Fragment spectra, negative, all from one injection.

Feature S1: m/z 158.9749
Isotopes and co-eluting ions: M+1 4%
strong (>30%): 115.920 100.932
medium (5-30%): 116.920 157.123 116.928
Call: Reads as inorganic or metal-containing ion. (p = 0.80). RT = 834 s Collision energy 24.

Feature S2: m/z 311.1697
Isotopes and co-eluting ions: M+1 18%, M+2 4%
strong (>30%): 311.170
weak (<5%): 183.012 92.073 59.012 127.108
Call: Best ion formula, uncertain: C17H27O3S-. RT = 835 s Collision energy 24.

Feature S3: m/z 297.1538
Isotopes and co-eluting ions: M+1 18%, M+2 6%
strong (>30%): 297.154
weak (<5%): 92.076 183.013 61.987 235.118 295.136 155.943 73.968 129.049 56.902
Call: Ion formula C16H25O3S-; adduct and structure open. A better scan would help confirm this. RT = 835 s Collision energy 24.

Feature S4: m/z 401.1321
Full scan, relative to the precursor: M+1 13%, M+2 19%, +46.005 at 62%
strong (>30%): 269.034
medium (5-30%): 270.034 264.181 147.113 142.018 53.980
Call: Candidate ion formulas, none certain: C17H26N2O5PS- (score 0.22, explains 63%). RT = 836 s Collision energy 24.

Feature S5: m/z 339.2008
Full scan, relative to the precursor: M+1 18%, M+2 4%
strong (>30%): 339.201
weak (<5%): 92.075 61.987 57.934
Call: Best ion formula, uncertain: C19H31O3S-. A better scan would help confirm this. RT = 837 s Collision energy 24.

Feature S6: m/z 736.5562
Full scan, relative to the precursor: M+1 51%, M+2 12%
strong (>30%): 227.202 [C14H27O2-] 303.234 [C20H31O2-] 676.528 [C37H75NO7P- (loss of C2H4O2)]
medium (5-30%): 255.234 [C16H31O2-] 228.205 677.534 304.236 92.074
weak (<5%): 466.333 450.300 [C22H45NO6P-]
Call: Tentatively the lipid PC O-30:0 (C38H78NO7P, [M+HCOO]-). (p = 0.66). RT = 838 s Collision energy 24.

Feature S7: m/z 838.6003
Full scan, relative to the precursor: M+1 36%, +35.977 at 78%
strong (>30%): 255.234 [C16H31O2-] 778.591 [C46H83O7P-•] 301.218 [C20H29O2-] 779.590 329.250
medium (5-30%): 92.075 61.987 121.029 303.234 [C20H31O2-] 256.237 257.229 [C19H29-] 208.987 186.953 580.002 171.186 580.092
Call: Ion formula C47H85NO9P-; adduct and structure open. Likely class: Glycerophospholipids. A better scan would help confirm this. (p = 0.97). RT = 838 s Collision energy 24.

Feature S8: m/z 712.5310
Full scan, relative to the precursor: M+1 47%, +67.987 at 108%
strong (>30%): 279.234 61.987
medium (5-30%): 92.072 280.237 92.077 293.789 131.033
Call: Best ion formula, uncertain: C40H75NO7P-. RT = 838 s Collision energy 24.

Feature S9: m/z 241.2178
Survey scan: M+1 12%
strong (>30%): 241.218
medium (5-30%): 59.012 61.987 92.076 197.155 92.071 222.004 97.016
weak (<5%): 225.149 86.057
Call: Best ion formula, uncertain: C15H29O2-. Possibly formed in the source. RT = 839 s Collision energy 24.

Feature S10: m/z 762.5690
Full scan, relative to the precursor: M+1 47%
strong (>30%): 253.218 [C16H29O2-]
medium (5-30%): 702.546 [C39H77NO7P- (loss of C2H4O2)] 254.221 703.550 255.233 [C16H31O2-] 466.330 [C23H49NO6P-]
Call: Tentatively the lipid PC O-32:1 (C40H80NO7P, [M+HCOO]-). (p = 0.70). RT = 842 s Collision energy 24.

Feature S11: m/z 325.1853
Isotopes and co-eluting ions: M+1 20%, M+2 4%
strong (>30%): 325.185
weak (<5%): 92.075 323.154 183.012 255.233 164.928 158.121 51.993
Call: Ion C18H29O3S-, likely [M-H]- of C18H30O3S; structure open. RT = 842 s Collision energy 24.

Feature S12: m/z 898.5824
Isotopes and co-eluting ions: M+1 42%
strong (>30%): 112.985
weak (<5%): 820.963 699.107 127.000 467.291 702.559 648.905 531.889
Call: Ion formula C46H86NNaO12P-; adduct and structure open. Another ion of the same compound would help confirm this. RT = 844 s Collision energy 24.

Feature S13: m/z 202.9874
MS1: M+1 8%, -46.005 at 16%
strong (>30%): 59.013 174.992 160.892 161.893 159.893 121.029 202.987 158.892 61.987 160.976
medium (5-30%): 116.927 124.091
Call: Reads as inorganic or metal-containing ion. (p = 0.80). RT = 844 s Collision energy 24.

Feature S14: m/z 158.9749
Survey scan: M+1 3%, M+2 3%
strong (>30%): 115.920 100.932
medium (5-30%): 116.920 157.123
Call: Reads as inorganic or metal-containing ion. (p = 0.80). RT = 845 s Collision energy 24.

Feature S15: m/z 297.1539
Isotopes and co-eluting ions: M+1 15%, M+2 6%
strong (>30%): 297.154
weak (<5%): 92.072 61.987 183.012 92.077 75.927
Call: Ion formula C16H25O3S-; adduct and structure open. RT = 846 s Collision energy 24.

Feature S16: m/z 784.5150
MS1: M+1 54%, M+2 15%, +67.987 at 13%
strong (>30%): 253.217 [C16H29O2-] 281.249 [C18H33O2-] 716.519
medium (5-30%): 255.233 [C16H31O2-] 61.987 283.266 92.073 [C3H10NO2-] 254.220 717.534 279.234 [C18H31O2-] 637.269 282.254 92.078 94.937 94.930 84.107
Call: Best ion formula, uncertain: C40H76NNaO10P-. Likely class: Glycerophospholipids. Another ion of the same compound would help confirm this. (p = 0.90). RT = 846 s Collision energy 24.

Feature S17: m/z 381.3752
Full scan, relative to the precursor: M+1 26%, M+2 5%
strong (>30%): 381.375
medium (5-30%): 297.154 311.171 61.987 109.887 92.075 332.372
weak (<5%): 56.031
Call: Best ion formula, uncertain: C25H49O2-. RT = 846 s Collision energy 24.

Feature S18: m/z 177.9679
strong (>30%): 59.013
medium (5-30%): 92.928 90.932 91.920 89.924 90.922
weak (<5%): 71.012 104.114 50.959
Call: Reads as inorganic or metal-containing ion. (p = 0.80). RT = 847 s Collision energy 24.

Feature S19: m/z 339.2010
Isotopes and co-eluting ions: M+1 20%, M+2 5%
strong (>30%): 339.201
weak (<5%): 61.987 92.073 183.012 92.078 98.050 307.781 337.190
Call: Best ion formula, uncertain: C19H31O3S-. A better scan would help confirm this. RT = 847 s Collision energy 24.

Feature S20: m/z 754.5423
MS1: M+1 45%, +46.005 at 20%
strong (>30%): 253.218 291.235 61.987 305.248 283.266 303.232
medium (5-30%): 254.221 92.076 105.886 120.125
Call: Best ion formula, uncertain: C42H77NO8P-. RT = 848 s Collision energy 24.

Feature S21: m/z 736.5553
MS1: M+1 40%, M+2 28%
strong (>30%): 227.202 [C14H27O2-]
medium (5-30%): 255.233 [C16H31O2-] 303.234 [C20H31O2-] 676.527 92.073 [C3H10NO2-] 677.530 228.205 614.680 161.991 139.062 [C4H11O5-]
weak (<5%): 71.073
Call: Tentatively the lipid PC O-30:0 (C38H78NO7P, [M+HCOO]-). (p = 0.67). RT = 849 s Collision energy 24.

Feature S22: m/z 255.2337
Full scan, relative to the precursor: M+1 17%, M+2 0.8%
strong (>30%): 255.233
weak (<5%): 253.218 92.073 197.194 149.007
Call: Best ion formula, uncertain: C16H31O2-. Possibly formed in the source. RT = 851 s Collision energy 24.

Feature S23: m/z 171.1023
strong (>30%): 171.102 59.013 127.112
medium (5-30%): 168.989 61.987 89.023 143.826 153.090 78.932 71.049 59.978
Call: Losses from the precursor: CO2 to 127.112. The spectrum may be mixed. RT = 852 s Collision energy 24.

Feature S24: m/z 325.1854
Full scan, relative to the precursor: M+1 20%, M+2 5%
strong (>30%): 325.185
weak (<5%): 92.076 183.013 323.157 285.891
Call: Ion formula C18H29O3S-; adduct and structure open. A better scan would help confirm this. RT = 853 s Collision energy 24.

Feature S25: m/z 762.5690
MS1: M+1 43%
strong (>30%): 253.218 [C16H29O2-]
medium (5-30%): 702.547 [C39H77NO7P- (loss of C2H4O2)] 254.221 703.550 255.233 [C16H31O2-] 466.331 [C23H49NO6P-]
weak (<5%): 281.250 [C18H33O2-]
Call: Tentatively the lipid PC O-32:1 (C40H80NO7P, [M+HCOO]-). (p = 0.70). RT = 853 s Collision energy 24.

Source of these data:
Sample origin: Homo sapiens
Acquired on: Thermo Q Exactive Orbitrap
Preparation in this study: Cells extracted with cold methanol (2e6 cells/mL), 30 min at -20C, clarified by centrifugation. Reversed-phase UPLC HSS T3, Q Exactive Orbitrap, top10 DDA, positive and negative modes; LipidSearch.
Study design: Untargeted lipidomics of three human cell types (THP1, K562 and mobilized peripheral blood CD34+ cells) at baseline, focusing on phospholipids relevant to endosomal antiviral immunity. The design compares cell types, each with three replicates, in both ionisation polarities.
Strain: THP1
Material: cultured cells
Genotype: IFITM3 overexpression
Sample: group: THP1 Oe-IFITM3
Dataset: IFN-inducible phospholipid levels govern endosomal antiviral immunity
